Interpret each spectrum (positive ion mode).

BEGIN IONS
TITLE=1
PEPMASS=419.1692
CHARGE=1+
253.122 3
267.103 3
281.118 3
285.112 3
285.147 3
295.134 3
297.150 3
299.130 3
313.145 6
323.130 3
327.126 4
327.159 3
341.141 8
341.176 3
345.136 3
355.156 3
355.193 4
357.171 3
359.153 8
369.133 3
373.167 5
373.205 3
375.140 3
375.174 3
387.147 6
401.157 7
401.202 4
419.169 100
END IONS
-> Tentative composition C22H27O8+. Elutes at 5.8 min.

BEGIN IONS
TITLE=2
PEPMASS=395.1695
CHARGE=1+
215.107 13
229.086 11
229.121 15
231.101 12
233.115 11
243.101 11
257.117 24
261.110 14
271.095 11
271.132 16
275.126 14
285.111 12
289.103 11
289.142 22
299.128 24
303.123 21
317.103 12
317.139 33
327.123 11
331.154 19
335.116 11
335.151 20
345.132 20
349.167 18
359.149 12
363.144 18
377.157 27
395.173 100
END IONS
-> Losses from the precursor: H2O to 377.157, C6H12O6 to 215.107. Elutes at 5.8 min.

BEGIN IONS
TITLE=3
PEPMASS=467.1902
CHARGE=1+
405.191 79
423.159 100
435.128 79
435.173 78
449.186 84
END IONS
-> Tentative composition C23H31O10+. A better scan would help confirm this. Elutes at 5.8 min.

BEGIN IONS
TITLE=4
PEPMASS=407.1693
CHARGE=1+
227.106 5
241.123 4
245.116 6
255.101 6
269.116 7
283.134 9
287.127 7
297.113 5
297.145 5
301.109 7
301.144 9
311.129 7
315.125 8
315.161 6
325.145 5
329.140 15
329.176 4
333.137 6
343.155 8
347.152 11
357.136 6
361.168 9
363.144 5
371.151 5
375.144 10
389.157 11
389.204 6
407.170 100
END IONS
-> C21H27O8+; most likely C21H26O8 as [M+H]+. No structure assigned. Elutes at 5.8 min.

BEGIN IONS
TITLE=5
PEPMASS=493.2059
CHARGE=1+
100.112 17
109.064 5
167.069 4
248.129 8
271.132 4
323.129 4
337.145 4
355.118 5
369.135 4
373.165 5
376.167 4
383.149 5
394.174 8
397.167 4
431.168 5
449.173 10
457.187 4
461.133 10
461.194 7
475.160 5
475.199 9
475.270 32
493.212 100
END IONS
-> Small ions: 109.064 C7H9O+, 100.112 C6H14N+. Elutes at 6.0 min.

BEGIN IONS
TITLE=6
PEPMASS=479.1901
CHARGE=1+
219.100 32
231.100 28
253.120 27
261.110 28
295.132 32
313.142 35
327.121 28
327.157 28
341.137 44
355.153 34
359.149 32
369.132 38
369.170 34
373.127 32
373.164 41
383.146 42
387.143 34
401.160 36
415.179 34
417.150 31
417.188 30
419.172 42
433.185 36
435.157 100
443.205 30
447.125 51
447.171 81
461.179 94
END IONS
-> Losses from the precursor: H2O to 461.179, CH2O2 to 433.185. Elutes at 5.9 min.

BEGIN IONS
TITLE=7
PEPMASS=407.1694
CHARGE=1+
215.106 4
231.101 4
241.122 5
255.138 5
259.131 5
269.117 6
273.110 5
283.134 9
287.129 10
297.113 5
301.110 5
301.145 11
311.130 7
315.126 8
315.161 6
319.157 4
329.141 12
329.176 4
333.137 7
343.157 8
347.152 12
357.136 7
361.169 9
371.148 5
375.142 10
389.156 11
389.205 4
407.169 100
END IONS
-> Tentative composition C21H27O8+. A better scan would help confirm this. Elutes at 6.0 min.

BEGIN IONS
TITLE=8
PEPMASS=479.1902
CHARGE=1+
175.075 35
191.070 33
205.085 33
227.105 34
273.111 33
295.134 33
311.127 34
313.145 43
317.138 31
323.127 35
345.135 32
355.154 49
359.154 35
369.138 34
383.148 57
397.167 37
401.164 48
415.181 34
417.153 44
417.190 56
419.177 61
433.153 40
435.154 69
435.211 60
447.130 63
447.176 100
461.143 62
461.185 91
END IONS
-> The ion is C24H31O10+. A better scan would help confirm this. Elutes at 5.7 min.

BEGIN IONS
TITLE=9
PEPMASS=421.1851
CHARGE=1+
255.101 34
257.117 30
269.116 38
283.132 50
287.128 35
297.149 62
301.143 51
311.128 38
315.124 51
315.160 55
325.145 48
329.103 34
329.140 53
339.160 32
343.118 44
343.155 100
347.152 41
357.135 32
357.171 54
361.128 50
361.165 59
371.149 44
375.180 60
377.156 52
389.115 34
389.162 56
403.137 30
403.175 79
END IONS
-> Losses from the precursor: H2O to 403.175, CH2O2 to 375.180. Formula candidates: C23H25N4O4+, score 0.15. Elutes at 6.0 min.

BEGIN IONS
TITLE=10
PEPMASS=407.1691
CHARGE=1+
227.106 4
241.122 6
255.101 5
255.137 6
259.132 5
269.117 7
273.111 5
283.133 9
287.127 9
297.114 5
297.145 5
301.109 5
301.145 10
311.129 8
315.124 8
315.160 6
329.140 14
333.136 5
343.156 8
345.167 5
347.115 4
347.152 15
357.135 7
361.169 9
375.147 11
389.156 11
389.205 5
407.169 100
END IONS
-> Tentative composition C21H27O8+. A better scan would help confirm this. Elutes at 5.9 min.

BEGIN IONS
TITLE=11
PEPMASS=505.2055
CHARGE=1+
135.080 35 C9H11O+
149.060 30 C9H9O2+
153.054 29 C8H9O3+
181.085 33 C10H13O3+
191.105 36
203.105 33 C13H15O2+
245.117 39 C15H17O3+
269.117 31 C17H17O3+
307.131 33 C20H19O3+
313.143 29 C19H21O4+
315.124 32
339.160 39
353.141 32
367.154 37 C22H23O5+
381.170 30
385.166 34
399.181 37
409.163 38 C24H25O6+ loss of C2H8O4
427.177 53
441.193 34
443.206 48 C25H31O7+ loss of CH2O3
445.150 41 C23H25O9+ loss of C3H8O
445.193 32
459.204 31
461.172 88
473.144 62
473.192 91
487.194 100 C26H31O9+ loss of H2O
END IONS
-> Tentative composition C26H33O10+. Confidence 0.81. Elutes at 6.0 min.

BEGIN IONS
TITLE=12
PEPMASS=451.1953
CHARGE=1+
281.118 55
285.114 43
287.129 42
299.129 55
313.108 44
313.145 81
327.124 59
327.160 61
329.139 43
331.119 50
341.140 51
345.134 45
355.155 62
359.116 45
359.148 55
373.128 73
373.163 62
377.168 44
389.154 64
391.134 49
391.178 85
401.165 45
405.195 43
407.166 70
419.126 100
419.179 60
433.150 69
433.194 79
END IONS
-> Tentative composition C23H31O9+. A better scan would help confirm this. Elutes at 6.0 min.

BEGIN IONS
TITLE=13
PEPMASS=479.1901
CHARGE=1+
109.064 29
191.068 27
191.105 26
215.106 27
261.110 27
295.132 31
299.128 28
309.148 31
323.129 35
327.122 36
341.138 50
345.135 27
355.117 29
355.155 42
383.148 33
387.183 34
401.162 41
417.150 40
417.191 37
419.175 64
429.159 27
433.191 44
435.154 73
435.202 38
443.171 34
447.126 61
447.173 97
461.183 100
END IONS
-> Tentative composition C24H31O10+. Elutes at 5.8 min.

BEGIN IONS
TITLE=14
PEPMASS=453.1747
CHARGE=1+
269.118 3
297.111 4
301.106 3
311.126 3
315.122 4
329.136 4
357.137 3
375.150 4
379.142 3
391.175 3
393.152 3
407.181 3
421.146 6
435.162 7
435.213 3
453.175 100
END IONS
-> Tentative composition C22H29O10+. Elutes at 5.9 min.

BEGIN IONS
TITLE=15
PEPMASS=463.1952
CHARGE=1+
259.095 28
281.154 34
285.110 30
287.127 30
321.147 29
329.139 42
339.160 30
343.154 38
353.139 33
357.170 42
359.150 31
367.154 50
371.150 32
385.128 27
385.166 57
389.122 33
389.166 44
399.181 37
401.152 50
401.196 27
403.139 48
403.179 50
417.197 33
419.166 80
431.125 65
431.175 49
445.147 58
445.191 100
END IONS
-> C24H31O9+; most likely C24H30O9 as [M+H]+. No structure assigned. Elutes at 5.8 min.

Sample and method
Source given for the study: environmental samples
Instrument: Q Exactive
Material: deep seawater dissolved organic matter
Setting: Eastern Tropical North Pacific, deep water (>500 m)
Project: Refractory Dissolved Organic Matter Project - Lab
